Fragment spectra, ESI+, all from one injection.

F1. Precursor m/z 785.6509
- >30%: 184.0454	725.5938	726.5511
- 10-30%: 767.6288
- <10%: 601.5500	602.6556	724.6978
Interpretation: Ion formula probably C45H90N2O6P+. tR 22.4 min.

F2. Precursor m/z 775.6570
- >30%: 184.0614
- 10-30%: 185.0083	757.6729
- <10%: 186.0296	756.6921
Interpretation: A weak lead: SM 39:1;O2, C44H89N2O6P, [M+H]+. What was isolated is the M+2 isotope of that ion. tR 22.5 min.

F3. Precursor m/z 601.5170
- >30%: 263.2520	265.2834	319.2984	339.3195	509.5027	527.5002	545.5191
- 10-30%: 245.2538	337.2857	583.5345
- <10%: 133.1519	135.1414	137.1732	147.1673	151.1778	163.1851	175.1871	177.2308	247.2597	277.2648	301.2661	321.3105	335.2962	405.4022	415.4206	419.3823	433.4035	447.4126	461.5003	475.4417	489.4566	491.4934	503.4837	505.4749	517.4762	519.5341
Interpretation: Ion formula probably C39H69O4+. Some main peaks are unassigned, so the spectrum may be mixed. tR 22.3 min.

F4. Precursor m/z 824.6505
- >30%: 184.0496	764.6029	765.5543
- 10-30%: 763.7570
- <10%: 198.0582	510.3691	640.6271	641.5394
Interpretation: Ion formula probably C48H91NO7P+. This scan alone may not settle the call. tR 22.4 min.

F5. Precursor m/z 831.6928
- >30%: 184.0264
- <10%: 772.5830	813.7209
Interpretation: Ion formula probably C47H96N2O7P+. This scan alone may not settle the call. tR 22.3 min.

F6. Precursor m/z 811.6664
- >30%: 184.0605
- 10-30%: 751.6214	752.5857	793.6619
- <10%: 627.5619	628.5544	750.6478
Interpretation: Ion formula probably C47H92N2O6P+. tR 22.3 min.

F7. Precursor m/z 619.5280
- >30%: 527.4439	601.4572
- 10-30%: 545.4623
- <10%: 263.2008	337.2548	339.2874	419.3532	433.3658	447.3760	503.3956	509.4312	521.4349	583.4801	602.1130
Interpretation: Ion formula probably C39H71O5+. This scan alone may not settle the call. Some main peaks are unassigned, so the spectrum may be mixed. tR 22.3 min.

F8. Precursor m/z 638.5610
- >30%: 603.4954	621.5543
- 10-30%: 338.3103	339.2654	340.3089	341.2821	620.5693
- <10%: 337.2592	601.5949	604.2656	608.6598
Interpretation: Ion formula probably C39H74NO5+. What was isolated is the M+2 isotope of that ion. tR 22.4 min.

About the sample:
Species: Homo sapiens
Preparation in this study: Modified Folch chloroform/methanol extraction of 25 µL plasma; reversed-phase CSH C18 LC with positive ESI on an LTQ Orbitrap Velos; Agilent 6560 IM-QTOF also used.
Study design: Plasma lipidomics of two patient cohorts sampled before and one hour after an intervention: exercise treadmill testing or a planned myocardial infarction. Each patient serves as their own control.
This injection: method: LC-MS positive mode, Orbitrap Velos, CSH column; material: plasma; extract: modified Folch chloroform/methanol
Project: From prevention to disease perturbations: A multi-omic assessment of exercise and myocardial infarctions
